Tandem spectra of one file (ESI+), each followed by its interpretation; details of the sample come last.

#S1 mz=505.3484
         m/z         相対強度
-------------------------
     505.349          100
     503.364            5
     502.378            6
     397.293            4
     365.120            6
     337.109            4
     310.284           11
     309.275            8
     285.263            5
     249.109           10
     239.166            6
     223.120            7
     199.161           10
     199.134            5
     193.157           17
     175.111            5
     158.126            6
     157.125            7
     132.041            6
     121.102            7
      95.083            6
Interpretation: Best ion formula, uncertain: C28H50NaO6+. It comes off at 9.4 min.

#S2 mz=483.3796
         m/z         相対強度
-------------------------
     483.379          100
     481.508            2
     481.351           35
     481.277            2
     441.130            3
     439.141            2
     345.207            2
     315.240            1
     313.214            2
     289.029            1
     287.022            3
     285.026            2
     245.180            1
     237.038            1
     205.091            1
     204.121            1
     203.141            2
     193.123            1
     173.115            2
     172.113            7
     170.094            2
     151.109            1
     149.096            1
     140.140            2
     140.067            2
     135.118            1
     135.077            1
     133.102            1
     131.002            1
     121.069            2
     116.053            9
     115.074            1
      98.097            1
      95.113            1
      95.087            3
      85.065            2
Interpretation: Best ion formula, uncertain: C30H52NaO3+. This scan alone may not settle the call. It comes off at 9.0 min.

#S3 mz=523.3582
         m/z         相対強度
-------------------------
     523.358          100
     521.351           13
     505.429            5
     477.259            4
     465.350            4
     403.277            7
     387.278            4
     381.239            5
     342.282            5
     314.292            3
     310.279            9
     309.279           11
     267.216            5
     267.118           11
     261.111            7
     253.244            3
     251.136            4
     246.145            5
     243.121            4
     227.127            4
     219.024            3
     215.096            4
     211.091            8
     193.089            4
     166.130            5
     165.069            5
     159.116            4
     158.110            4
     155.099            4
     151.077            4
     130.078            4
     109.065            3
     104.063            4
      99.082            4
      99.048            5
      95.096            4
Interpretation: By mass alone: 159.116 C12H15+. It comes off at 9.1 min.

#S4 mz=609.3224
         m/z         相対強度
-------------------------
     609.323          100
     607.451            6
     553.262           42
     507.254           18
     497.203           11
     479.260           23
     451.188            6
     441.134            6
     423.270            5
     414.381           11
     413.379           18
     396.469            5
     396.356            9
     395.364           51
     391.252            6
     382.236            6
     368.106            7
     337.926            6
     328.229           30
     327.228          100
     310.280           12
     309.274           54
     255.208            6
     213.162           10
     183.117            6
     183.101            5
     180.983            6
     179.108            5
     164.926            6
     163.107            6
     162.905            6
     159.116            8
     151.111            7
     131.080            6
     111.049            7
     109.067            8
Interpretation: Best ion formula, uncertain: C30H50NaO11+. Estimated probability 0.54. It comes off at 9.0 min.
Fragment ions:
  609.323 = C30H50NaO11+ (precursor)
  553.262 = C26H42NaO11+
  507.254 = C25H40NaO9+
  479.260 = C24H40NaO8+
  441.134 = C18H26NaO11+
  423.270 = C22H40NaO6+
  327.228 = C20H32NaO2+
  213.162 = C16H21+
  183.117 = C14H15+
  183.101 = C10H15O3+
  159.116 = C12H15+
  151.111 = C10H15O+

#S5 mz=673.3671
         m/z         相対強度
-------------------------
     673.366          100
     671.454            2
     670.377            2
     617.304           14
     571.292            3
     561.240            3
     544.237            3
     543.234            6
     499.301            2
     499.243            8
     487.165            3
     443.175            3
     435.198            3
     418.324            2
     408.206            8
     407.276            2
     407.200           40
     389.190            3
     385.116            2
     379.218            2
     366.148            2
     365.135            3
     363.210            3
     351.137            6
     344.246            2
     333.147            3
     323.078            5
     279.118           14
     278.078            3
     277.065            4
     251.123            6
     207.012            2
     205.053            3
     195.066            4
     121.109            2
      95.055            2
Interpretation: Neutral losses: C4H8 to 617.304. It comes off at 9.2 min.

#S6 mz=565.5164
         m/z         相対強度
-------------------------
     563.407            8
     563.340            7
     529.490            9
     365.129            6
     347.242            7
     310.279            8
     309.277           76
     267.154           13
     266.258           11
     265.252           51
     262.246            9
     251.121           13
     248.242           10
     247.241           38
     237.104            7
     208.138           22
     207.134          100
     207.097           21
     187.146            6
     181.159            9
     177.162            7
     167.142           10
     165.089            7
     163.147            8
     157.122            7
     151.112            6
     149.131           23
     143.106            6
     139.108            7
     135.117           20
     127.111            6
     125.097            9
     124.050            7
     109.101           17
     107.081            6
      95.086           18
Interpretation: Composition C36H69O4+; not identified further. Likely class: Fatty Acyls. Estimated probability 0.97. It comes off at 9.0 min.
Fragment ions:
  309.277 = C20H37O2+
  265.252 = C18H33O+
  247.241 = C18H31+
  167.142 = C11H19O+
  163.147 = C12H19+
  157.122 = C9H17O2+
  149.131 = C11H17+
  143.106 = C8H15O2+
  135.117 = C10H15+
  127.111 = C8H15O+
  125.097 = C8H13O+
  109.101 = C8H13+

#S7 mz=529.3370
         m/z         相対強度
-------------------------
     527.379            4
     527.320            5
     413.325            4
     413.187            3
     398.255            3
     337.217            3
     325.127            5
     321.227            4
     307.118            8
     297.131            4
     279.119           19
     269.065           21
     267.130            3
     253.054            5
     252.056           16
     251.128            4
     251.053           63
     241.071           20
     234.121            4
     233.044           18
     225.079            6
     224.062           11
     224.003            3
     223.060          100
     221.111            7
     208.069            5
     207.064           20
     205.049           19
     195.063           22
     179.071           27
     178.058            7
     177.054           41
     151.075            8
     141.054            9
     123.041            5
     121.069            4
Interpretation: Best ion formula, uncertain: C28H49O9+. This ion alone may not settle the call. Estimated probability 0.72. It comes off at 8.7 min.
Fragment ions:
  413.325 = C24H45O5+
  321.227 = C16H33O6+
  297.131 = C15H21O6+
  269.065 = C12H13O7+
  253.054 = C8H13O9+
  251.128 = C14H19O4+
  251.053 = C12H11O6+
  241.071 = C11H13O6+
  233.044 = C12H9O5+
  223.060 = C11H11O5+
  207.064 = C11H11O4+
  205.049 = C11H9O4+
  177.054 = C10H9O3+
  151.075 = C9H11O2+
  141.054 = C7H9O3+

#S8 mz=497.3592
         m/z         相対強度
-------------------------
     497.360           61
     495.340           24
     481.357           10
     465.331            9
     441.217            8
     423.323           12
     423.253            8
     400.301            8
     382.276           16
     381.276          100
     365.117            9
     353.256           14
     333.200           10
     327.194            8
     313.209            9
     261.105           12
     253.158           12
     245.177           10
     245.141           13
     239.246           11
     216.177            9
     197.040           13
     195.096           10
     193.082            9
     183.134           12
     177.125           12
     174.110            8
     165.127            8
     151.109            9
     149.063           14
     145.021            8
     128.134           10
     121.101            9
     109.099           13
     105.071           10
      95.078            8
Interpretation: Best ion formula, uncertain: C30H50NaO4+. Estimated probability 0.57. It comes off at 9.1 min.
Chance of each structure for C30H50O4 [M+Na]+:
  sipholenone A, CC1=CCC2C(CCC2(C)O)C(C)(C)C1CCC1C(C)(O)CCC2OC(C)(C)C(=O)CCC21C: 0.13
  other: 0.87
Fragment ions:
  497.360 = C30H50NaO4+ (precursor)
  465.331 = C29H46NaO3+
  381.276 = C24H38NaO2+
  327.194 = C19H28NaO3+
  253.158 = C18H21O+
  193.082 = C9H14NaO3+
  177.125 = C10H18NaO+
  165.127 = C11H17O+
  151.109 = C8H16NaO+
  121.101 = C9H13+

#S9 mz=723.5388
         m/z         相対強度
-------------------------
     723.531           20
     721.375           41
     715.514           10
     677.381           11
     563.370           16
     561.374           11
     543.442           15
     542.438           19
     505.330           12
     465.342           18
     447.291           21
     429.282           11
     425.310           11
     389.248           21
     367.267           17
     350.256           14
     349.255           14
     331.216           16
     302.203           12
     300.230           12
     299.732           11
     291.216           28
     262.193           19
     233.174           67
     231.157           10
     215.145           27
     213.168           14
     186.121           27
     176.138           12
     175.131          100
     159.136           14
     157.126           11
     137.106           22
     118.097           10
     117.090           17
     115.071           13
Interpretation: Best ion formula, uncertain: C42H75O9+. This ion alone may not settle the call. It comes off at 9.2 min.

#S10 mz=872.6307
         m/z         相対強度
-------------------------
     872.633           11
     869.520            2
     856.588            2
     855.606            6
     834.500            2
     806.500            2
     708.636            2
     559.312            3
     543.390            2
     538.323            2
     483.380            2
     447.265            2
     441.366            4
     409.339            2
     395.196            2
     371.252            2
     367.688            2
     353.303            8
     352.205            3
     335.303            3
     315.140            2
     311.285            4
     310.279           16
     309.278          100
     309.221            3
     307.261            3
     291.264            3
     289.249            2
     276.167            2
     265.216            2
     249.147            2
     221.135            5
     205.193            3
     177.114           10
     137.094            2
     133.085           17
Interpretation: Ion C44H90NO15+, likely [M+NH4]+ of C44H86O15; structure open. This scan alone may not settle the call. Estimated probability 0.75. It comes off at 8.6 min.
Chance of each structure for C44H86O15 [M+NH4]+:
  CCCCCCCCC=CCCCCCCCC(=O)OCCOCCOCCOCCOCCOCCOCCOCCOCCOCCOCCOCCOCCO (in silico): 0.14
  other: 0.86
Fragment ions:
  872.633 = C44H90NO15+ (precursor)
  353.303 = C22H41O3+
  309.278 = C20H37O2+
  133.085 = C6H13O3+

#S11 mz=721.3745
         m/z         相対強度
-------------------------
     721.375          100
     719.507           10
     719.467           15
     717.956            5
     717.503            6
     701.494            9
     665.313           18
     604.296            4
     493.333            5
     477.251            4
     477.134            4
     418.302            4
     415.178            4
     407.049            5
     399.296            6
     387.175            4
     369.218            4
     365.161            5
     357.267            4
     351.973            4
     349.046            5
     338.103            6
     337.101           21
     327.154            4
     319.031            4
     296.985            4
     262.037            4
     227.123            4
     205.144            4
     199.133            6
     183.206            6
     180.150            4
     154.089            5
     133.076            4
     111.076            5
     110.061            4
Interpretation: Neutral losses: C4H8 to 665.313. By mass alone: 133.076 C8H9N2+. It comes off at 9.1 min.

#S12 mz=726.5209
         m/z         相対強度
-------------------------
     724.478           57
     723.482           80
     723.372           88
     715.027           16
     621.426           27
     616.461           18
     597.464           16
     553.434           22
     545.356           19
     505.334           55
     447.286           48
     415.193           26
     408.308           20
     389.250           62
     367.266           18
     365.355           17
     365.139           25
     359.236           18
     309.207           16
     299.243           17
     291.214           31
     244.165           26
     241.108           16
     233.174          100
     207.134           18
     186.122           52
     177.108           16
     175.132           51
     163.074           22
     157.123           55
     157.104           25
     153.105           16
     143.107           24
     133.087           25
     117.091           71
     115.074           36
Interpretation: By mass alone: 157.123 C9H17O2+, 143.107 C8H15O2+, 117.091 C6H13O2+. It comes off at 9.2 min.

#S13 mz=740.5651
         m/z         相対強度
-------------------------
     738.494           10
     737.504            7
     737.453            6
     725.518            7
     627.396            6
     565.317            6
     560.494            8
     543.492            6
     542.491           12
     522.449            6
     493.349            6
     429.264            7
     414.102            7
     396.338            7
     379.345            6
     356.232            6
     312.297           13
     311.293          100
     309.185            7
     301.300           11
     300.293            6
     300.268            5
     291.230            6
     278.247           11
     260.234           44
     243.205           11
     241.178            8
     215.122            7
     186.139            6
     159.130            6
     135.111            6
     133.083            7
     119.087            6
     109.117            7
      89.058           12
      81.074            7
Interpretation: Tentatively the lipid HexCer 36:3;O3 (C42H77NO9, [M+H]+). Estimated probability 0.57. It comes off at 9.4 min.
Fragment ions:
  543.492 = C40H63+
  542.491 = C36H64NO2+
  522.449 = C32H60NO4+
  493.349 = C29H49O6+
  311.293 = C20H39O2+
  309.185 = C21H25O2+
  300.268 = C21H34N+
  291.230 = C19H31O2+
  278.247 = C18H32NO+
  241.178 = C14H25O3+

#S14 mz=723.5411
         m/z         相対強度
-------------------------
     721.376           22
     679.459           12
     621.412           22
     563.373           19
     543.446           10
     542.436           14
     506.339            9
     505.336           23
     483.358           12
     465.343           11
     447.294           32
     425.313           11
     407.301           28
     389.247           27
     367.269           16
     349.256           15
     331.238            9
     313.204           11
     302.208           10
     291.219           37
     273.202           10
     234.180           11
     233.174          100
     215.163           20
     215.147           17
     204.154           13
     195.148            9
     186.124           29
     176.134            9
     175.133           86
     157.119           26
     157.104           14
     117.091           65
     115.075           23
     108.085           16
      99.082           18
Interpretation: By mass alone: 117.091 C6H13O2+, 115.075 C6H11O2+. It comes off at 9.2 min.

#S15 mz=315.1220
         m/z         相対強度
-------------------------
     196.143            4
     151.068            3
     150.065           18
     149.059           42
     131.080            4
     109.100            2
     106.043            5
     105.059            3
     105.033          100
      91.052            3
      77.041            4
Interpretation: [M+H]+ of C18H18O5; probably Diethylene glycol dibenzoate, O=C(OCCOCCOC(=O)c1ccccc1)c1ccccc1 or a near isomer. Estimated probability 0.84. It comes off at 8.6 min.
Chance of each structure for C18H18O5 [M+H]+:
  Diethylene glycol dibenzoate, O=C(OCCOCCOC(=O)c1ccccc1)c1ccccc1: 0.47
  other: 0.53
Fragment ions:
  149.059 = C9H9O2+
  105.033 = C7H5O+

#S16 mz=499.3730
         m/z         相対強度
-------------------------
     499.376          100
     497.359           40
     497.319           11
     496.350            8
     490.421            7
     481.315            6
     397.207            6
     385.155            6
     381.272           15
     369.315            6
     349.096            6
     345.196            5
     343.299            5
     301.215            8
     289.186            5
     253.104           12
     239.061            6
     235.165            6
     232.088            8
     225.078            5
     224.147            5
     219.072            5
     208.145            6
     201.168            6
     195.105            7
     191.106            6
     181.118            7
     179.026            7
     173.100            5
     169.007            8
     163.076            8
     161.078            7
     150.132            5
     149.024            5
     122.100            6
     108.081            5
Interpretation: Best ion formula, uncertain: C30H52NaO4+. This scan alone may not settle the call. It comes off at 8.6 min.

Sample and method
Organism or sample type: Homo sapiens
Mass spectrometer: maXis
Study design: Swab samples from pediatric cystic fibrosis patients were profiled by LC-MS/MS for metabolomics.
Method: maXis LC-MS/MS
Clinical group: pediatric cystic fibrosis
Title: Pediatric CF samples
